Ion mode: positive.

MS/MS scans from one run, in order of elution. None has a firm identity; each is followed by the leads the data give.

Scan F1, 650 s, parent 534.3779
TOP, > 60 % at m/z 237.1116 [C13H17O4+].
HIGH, 25–60 % at m/z 401.2679 [C25H37O4+] 393.3360 [C25H45O3+] 293.1740 [C17H25O4+] 233.1530 [C15H21O2+] 209.1167 [C12H17O3+] 207.1376 [C13H19O2+] 151.0752 [C9H11O2+] 95.0854 [C7H11+].
MID, 5–25 % at m/z 499.2957 471.3080 [C29H43O5+ loss of C2H9NO] 461.2524 387.2529 [C24H35O4+] 359.1834 311.1857 [C17H27O5+] 255.1215 [C13H19O5+] 191.1065 [C12H15O2+] 189.1269 [C13H17O+] 167.1062 [C10H15O2+] 165.0905 [C10H13O2+] 161.1325 [C12H17+] 159.1160 [C12H15+] 153.0907 [C9H13O2+] 149.0959 [C10H13O+] 147.1167 [C11H15+] 135.1164 [C10H15+] 133.1010 [C10H13+] 123.0799 [C8H11O+] 121.1010 [C9H13+] 119.0849 [C9H11+] 109.1007 [C8H13+] 107.0856 [C8H11+] 105.0698 [C8H9+] 97.0647 [C6H9O+] 93.0699 [C7H9+] 81.0700 [C6H9+].
Interpretation: Best ion formula, uncertain: C31H52NO6+. The call may need more than this one scan. (p = 0.58)

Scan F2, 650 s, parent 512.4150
TOP, > 60 % at m/z 89.0595 [C4H9O2+].
HIGH, 25–60 % at m/z 133.0856 [C6H13O3+].
MID, 5–25 % at m/z 495.3879 [C26H55O8+ loss of NH3] 327.2004 [C14H31O8+] 301.2726 257.2468 [C16H33O2+] 177.1117 [C8H17O4+] 117.0907 [C6H13O2+] 85.1011 [C6H13+].
LOW, ≤ 5 % at m/z 97.1010 [C7H13+].
Interpretation: [M+NH4]+ of C26H54O8; probably Dodecylheptaglycol, CCCCCCCCCCCCOCCOCCOCCOCCOCCOCCOCCO or a near isomer. (p = 0.70).
Structure candidates for C26H54O8 [M+NH4]+, most likely first: Dodecylheptaglycol, CCCCCCCCCCCCOCCOCCOCCOCCOCCOCCOCCO (70%); none of these (30%)

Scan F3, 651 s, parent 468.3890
TOP, > 60 % at m/z 89.0595.
HIGH, 25–60 % at m/z 133.0856.
MID, 5–25 % at m/z 451.3618 [C24H51O7+ loss of NH3] 283.1742 [C12H27O7+] 257.2468 [C16H33O2+] 177.1117 85.1011 [C6H13+].
Interpretation: Likely formula C24H50O7 ([M+NH4]+, ion C24H54NO7+). (p = 0.82).
Structure candidates for C24H50O7 [M+NH4]+, most likely first: Hexaethylene glycol monododecyl ether, CCCCCCCCCCCCOCCOCCOCCOCCOCCOCCO (38%); CCCCCCCCCCC(C)OCCOCCOCCOCCOCCOCCO (in silico) (5%); none of these (57%)
